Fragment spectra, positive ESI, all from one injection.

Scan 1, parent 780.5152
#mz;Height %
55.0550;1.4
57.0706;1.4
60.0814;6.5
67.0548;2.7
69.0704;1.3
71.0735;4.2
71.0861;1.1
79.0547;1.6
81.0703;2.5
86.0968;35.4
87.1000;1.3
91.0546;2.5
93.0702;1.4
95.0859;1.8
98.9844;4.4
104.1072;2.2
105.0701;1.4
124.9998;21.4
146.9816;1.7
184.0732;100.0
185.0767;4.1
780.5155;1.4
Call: Low-mass fragments fit 86.0968 C5H12N+, 60.0814 C3H10N+. Eluted at 3.4 min.

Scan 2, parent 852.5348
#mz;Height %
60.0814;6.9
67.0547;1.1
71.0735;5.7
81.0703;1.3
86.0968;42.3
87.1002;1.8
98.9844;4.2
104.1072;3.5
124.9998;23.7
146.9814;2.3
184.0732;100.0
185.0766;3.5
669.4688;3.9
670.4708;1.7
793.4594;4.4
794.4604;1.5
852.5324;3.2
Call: Low-mass fragments fit 86.0968 C5H12N+, 60.0814 C3H10N+. Eluted at 3.4 min.

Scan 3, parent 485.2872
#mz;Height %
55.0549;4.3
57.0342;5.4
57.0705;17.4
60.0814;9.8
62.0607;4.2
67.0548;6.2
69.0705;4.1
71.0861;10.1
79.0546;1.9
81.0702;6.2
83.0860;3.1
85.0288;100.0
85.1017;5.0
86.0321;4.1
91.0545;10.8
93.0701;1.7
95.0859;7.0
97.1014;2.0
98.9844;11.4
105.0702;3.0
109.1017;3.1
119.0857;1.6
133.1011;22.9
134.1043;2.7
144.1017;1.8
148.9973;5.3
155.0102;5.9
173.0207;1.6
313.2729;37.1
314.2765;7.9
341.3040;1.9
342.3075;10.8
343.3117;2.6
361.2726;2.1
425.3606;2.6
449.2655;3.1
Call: Likely the lipid LPG 16:0 (C22H45O9P, [M+H]+). Estimated probability 0.75. Eluted at 3.4 min.
Peak formulas, by exact mass: m/z 55.0549 C4H7+; m/z 57.0342 C3H5O+; m/z 57.0705 C4H9+; m/z 67.0548 C5H7+; m/z 69.0705 C5H9+; m/z 71.0861 C5H11+; m/z 81.0702 C6H9+; m/z 85.0288 C4H5O2+; m/z 85.1017 C6H13+; m/z 91.0545 C7H7+; m/z 95.0859 C7H11+; m/z 98.9844 H4O4P+; m/z 133.1011 C10H13+; m/z 155.0102 C3H8O5P+; m/z 313.2729 C19H37O3+

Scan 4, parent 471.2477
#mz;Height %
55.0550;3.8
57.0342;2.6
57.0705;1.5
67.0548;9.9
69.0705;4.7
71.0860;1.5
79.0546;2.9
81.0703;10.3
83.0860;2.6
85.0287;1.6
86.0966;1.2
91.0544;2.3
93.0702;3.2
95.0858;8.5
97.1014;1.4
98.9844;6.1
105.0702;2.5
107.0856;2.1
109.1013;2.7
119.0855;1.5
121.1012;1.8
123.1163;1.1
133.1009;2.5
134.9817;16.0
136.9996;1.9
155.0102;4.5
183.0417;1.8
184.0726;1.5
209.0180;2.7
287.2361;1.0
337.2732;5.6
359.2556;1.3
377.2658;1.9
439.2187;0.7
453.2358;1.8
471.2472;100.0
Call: [M+Na]+ of C22H41O7P; a weak lead is CCCCCC=CCC=CCCCCCCCC(=O)OCC(O)COP(=O)(O)OC or something close to it. Class: Glycerophospholipids. Estimated probability 0.55. Eluted at 3.4 min.
Peak formulas, by exact mass: m/z 55.0550 C4H7+; m/z 57.0342 C3H5O+; m/z 57.0705 C4H9+; m/z 67.0548 C5H7+; m/z 69.0705 C5H9+; m/z 71.0860 C5H11+; m/z 79.0546 C6H7+; m/z 81.0703 C6H9+; m/z 83.0860 C6H11+; m/z 85.0287 C4H5O2+; m/z 91.0544 C7H7+; m/z 93.0702 C7H9+; m/z 95.0858 C7H11+; m/z 97.1014 C7H13+; m/z 105.0702 C8H9+; m/z 107.0856 C8H11+; m/z 109.1013 C8H13+; m/z 119.0855 C9H11+; m/z 121.1012 C9H13+; m/z 123.1163 C9H15+; m/z 133.1009 C10H13+; m/z 134.9817 CH5NaO4P+; m/z 209.0180 C4H11NaO6P+; m/z 359.2556 C21H36NaO3+; m/z 377.2658 C21H38NaO4+ (CH3O3P lost); m/z 471.2472 C22H41NaO7P+ precursor
Candidates for C22H41O7P [M+Na]+, with the chance of each: CCCCCC=CCC=CCCCCCCCC(=O)OCC(O)COP(=O)(O)OC, p=55%; CCCCCC=CCC=CCCCCCCCC(=O)OC(CO)COP(=O)(O)OC (in silico), p=4%; not listed, p=41%

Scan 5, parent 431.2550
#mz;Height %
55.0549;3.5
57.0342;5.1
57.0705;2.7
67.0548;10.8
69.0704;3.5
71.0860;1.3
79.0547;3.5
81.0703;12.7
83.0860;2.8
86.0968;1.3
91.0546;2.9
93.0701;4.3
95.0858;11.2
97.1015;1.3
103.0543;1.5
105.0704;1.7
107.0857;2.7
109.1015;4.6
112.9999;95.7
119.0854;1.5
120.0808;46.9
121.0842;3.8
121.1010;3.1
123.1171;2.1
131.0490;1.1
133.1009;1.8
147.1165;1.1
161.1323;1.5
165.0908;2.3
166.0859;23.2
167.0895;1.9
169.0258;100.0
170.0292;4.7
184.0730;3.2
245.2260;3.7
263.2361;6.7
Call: Low-mass fragments fit 120.0808 C8H10N+, 95.0858 C7H11+, 81.0703 C6H9+, 67.0548 C5H7+, 57.0342 C3H5O+. Commonly read as 120.0808 (phenylalanine immonium), though other structures fit. Eluted at 3.4 min.

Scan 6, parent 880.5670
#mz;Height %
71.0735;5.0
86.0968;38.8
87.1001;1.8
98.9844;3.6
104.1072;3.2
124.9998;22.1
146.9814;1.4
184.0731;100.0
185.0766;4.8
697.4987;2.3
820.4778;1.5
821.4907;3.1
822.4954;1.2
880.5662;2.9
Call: Best ion formula, uncertain: C46H84NNaO11P+. Class: Glycerophospholipids. Another ion of the same compound would help confirm this. Estimated probability 0.77. Eluted at 3.4 min.
Peak formulas, by exact mass: m/z 86.0968 C5H12N+; m/z 880.5662 C46H84NNaO11P+ precursor

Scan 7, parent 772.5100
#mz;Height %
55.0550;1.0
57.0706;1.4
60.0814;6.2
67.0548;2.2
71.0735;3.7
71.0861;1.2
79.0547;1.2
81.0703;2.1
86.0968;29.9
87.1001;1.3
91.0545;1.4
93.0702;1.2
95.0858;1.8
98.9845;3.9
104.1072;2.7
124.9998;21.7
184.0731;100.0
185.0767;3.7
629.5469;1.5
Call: Best ion formula, uncertain: C41H75NO10P+. Estimated probability 0.66. Eluted at 3.4 min.
Peak formulas, by exact mass: m/z 60.0814 C3H10N+; m/z 86.0968 C5H12N+; m/z 124.9998 C2H6O4P+; m/z 184.0731 C5H15NO4P+

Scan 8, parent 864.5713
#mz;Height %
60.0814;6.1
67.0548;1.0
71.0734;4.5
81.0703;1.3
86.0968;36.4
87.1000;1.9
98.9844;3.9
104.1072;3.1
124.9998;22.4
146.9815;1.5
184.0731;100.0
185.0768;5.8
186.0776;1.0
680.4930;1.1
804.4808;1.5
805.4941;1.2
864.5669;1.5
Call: Best ion formula, uncertain: C46H84NNaO10P+. Another ion of the same compound would help confirm this. Estimated probability 0.88. Eluted at 3.4 min.
Peak formulas, by exact mass: m/z 60.0814 C3H10N+; m/z 86.0968 C5H12N+; m/z 864.5669 C46H84NNaO10P+ precursor

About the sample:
Organism: Mus musculus
Mass spectrometer: Q Exactive Plus
Study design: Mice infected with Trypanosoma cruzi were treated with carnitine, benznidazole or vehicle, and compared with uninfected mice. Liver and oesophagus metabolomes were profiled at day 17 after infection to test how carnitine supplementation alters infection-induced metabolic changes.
Strain: C3H/HeJ
Treatment: infected, benznidazole
Method: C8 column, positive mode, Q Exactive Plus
Health: acute Chagas disease
Material: liver
Time: 17 days after infection
Project: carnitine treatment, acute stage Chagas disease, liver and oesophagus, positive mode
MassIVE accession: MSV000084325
